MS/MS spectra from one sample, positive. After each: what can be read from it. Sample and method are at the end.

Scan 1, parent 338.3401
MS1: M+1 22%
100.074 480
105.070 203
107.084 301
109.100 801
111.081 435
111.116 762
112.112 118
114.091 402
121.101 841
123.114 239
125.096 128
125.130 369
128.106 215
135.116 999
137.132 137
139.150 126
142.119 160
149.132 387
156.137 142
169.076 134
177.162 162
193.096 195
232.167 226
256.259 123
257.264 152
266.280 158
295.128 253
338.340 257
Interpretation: C22H44NO+; most likely C22H43NO as [M+H]+. No structure assigned. A better scan would help confirm this. (p = 0.91). Retention 851 s. CE 24.6.
Peaks:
  338.340 = precursor
  177.162 = C13H21+
  156.137 = C9H18NO+
  149.132 = C11H17+
  137.132 = C10H17+
  135.116 = C10H15+
  128.106 = C7H14NO+
  125.096 = C8H13O+
  121.101 = C9H13+
  114.091 = C6H12NO+
  112.112 = C7H14N+
  111.116 = C8H15+
  111.081 = C7H11O+
  109.100 = C8H13+

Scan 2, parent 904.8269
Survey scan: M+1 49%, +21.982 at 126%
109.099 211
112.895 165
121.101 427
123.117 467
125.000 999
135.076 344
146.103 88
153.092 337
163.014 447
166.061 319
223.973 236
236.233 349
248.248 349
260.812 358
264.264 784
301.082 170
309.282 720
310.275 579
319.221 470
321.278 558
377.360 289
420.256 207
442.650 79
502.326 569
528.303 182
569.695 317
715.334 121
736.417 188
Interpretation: Ion formula probably C57H110NO6+. A better scan would help confirm this. Some main peaks are unassigned, so the spectrum may be mixed. Retention 871 s. CE 70.

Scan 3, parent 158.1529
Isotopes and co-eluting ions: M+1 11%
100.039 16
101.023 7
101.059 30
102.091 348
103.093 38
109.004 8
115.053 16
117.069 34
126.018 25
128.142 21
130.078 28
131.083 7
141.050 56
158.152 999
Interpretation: Ion formula probably C9H20NO+. (p = 0.50). Retention 888 s. CE 10.
Peaks:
  158.152 = precursor
  128.142 = C8H18N+
  102.091 = C5H12NO+

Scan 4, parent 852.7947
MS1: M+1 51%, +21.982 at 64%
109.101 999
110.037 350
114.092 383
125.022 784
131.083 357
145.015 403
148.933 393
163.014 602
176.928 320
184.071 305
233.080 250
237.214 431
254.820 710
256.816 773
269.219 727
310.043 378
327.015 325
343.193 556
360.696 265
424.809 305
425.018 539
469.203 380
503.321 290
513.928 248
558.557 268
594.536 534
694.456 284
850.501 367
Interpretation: By mass alone: 109.101 C8H13+. Formula: undetermined. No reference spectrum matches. Retention 897 s. CE 66.

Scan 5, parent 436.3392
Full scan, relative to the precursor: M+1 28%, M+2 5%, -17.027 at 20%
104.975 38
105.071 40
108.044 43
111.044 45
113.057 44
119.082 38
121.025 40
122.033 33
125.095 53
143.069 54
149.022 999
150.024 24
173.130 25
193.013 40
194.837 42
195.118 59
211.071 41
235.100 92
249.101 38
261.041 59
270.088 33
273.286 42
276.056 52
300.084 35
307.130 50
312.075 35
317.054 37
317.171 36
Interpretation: Ion formula probably C26H46NO4+. A better scan would help confirm this. (p = 0.83). Retention 853 s. CE 32.
Peaks:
  149.022 = C8H5O3+
  143.069 = C7H11O3+
  125.095 = C8H13O+
  111.044 = C6H7O2+

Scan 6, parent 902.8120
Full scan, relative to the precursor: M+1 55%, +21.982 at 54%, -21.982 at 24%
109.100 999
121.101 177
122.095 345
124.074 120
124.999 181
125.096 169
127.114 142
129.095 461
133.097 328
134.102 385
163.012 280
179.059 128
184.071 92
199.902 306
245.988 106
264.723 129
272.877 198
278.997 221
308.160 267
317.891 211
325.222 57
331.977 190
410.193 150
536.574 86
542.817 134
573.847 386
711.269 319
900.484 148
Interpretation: The ion is C57H108NO6+. Some main peaks are unassigned, so the spectrum may be mixed. Retention 852 s. CE 70.

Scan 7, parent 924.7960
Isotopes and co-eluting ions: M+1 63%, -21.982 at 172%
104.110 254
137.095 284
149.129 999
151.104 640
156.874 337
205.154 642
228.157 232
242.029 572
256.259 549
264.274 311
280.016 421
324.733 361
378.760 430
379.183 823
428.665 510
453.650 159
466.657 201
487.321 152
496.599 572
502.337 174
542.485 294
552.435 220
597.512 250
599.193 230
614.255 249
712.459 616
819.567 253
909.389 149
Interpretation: Ion formula probably C57H107NNaO6+. This ion alone may not settle the call. Some main peaks are unassigned, so the spectrum may be mixed. Retention 863 s. CE 72.

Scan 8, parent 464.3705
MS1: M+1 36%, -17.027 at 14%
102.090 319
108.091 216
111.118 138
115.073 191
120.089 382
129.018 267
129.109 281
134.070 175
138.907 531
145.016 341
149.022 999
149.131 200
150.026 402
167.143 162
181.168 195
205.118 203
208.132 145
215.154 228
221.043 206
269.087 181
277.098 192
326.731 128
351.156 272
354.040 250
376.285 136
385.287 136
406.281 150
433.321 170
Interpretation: Ion formula probably C28H50NO4+. Some main peaks are unassigned, so the spectrum may be mixed. Retention 844 s. CE 35.

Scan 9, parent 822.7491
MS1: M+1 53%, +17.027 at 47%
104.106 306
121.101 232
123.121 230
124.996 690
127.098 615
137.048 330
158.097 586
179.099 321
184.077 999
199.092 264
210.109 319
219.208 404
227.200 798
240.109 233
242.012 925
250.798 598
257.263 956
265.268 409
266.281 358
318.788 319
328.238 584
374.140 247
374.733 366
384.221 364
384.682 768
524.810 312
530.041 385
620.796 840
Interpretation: By mass alone: 121.101 C9H13+. Formula: undetermined. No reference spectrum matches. Retention 880 s. CE 63.

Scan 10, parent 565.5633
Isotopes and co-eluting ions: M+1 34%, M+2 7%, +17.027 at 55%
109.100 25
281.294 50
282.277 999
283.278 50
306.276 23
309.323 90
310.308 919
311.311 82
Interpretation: [M+H]+ of C36H72N2O2; probably N-[2-(hexadecanoylamino)ethyl]octadecanamide, CCCCCCCCCCCCCCCCCC(=O)NCCNC(=O)CCCCCCCCCCCCCCC or a near isomer. (p = 0.72). Retention 851 s. CE 43.
Structure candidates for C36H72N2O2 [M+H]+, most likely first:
  N-[2-(hexadecanoylamino)ethyl]octadecanamide, CCCCCCCCCCCCCCCCCC(=O)NCCNC(=O)CCCCCCCCCCCCCCC, p=0.72
  other, p=0.28
Peaks:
  310.308 = C20H40NO+
  309.323 = C20H41N2+
  282.277 = C18H36NO+
  281.294 = C18H37N2+

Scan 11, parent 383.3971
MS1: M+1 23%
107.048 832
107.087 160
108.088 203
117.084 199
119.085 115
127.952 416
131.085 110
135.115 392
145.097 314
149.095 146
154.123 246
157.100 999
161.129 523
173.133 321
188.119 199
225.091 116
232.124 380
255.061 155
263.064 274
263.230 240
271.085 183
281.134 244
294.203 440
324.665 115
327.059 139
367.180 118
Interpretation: By mass alone: 157.100 C12H13+, 131.085 C10H11+, 119.085 C9H11+. Formula: undetermined. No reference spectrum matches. Retention 868 s. CE 28.

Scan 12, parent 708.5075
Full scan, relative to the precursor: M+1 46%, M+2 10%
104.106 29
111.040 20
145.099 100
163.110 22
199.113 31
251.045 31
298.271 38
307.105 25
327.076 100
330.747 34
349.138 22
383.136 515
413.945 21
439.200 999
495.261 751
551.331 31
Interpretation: Tentative formulas, best first: C46H66N3O3+, score 0.15. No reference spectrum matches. Retention 859 s. CE 54.

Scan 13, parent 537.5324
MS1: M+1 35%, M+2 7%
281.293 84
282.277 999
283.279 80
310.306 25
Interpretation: Tentatively N-[2-(hexadecanoylamino)ethyl]hexadecanamide, CCCCCCCCCCCCCCCC(=O)NCCNC(=O)CCCCCCCCCCCCCCC or a related isomer (C34H68N2O2, [M+H]+). (p = 0.50). Retention 867 s. CE 41.
Structure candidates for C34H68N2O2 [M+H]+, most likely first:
  N-[2-(hexadecanoylamino)ethyl]hexadecanamide, CCCCCCCCCCCCCCCC(=O)NCCNC(=O)CCCCCCCCCCCCCCC, p=0.50
  other, p=0.50
Peaks:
  282.277 = C18H36NO+
  281.293 = C18H37N2+

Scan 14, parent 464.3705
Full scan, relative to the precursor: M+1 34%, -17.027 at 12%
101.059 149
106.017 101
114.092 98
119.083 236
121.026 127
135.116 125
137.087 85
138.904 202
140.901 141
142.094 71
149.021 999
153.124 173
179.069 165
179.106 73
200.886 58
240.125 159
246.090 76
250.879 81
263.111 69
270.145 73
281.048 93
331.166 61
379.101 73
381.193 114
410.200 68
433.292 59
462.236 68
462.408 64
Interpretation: Ion formula probably C28H50NO4+. A better scan would help confirm this. Some main peaks are unassigned, so the spectrum may be mixed. Retention 873 s. CE 35.

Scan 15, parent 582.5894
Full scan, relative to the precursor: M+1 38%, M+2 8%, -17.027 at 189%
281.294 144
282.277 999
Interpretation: Ion formula probably C36H76N3O2+. (p = 0.51). Retention 868 s. CE 44.
Structure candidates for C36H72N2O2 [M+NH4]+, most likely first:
  N-[2-(hexadecanoylamino)ethyl]octadecanamide, CCCCCCCCCCCCCCCCCC(=O)NCCNC(=O)CCCCCCCCCCCCCCC, p=0.43
  other, p=0.57
Peaks:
  282.277 = C18H36NO+
  281.294 = C18H37N2+

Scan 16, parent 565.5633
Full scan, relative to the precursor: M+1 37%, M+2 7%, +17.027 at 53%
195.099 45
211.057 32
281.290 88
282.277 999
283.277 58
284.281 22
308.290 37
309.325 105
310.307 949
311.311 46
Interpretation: [M+H]+ of C36H72N2O2; probably N-[2-(hexadecanoylamino)ethyl]octadecanamide, CCCCCCCCCCCCCCCCCC(=O)NCCNC(=O)CCCCCCCCCCCCCCC or a near isomer. (p = 0.72). Retention 884 s. CE 43.
Structure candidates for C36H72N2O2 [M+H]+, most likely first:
  N-[2-(hexadecanoylamino)ethyl]octadecanamide, CCCCCCCCCCCCCCCCCC(=O)NCCNC(=O)CCCCCCCCCCCCCCC, p=0.72
  other, p=0.28
Peaks:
  309.325 = C20H41N2+
  282.277 = C18H36NO+

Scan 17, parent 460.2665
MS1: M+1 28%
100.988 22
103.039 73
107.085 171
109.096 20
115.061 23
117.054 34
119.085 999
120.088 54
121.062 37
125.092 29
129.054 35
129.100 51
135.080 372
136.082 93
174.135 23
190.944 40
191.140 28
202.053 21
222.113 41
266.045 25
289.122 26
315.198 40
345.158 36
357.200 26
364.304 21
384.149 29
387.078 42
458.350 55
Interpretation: The ion is C26H38NO6+. A better scan would help confirm this. (p = 0.92). Retention 847 s. CE 34.
Peaks:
  135.080 = C9H11O+
  119.085 = C9H11+
  107.085 = C8H11+
  103.039 = C4H7O3+

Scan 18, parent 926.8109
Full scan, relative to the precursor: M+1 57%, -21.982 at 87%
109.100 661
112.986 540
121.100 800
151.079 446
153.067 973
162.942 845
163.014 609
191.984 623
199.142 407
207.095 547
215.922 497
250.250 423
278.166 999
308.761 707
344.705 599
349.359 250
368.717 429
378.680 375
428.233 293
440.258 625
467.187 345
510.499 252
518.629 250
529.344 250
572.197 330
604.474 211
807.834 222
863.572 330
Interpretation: Ion formula probably C59H108NO6+. Some main peaks are unassigned, so the spectrum may be mixed. Retention 861 s. CE 72.

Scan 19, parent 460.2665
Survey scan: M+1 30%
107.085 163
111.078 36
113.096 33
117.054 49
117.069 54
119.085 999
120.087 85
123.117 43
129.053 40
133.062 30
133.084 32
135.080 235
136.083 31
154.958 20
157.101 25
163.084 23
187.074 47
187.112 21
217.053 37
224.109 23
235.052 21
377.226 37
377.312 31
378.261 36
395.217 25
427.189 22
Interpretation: Ion formula probably C26H38NO6+. (p = 0.72). Retention 896 s. CE 34.
Peaks:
  187.074 = C12H11O2+
  135.080 = C9H11O+
  119.085 = C9H11+
  117.069 = C9H9+
  117.054 = C5H9O3+
  107.085 = C8H11+

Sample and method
Species: Homo sapiens
Mass spectrometer: Agilent 6550 QTOF
Method: RPLC positive mode
Clinical group: unexplained infertility
Material: follicular fluid
Run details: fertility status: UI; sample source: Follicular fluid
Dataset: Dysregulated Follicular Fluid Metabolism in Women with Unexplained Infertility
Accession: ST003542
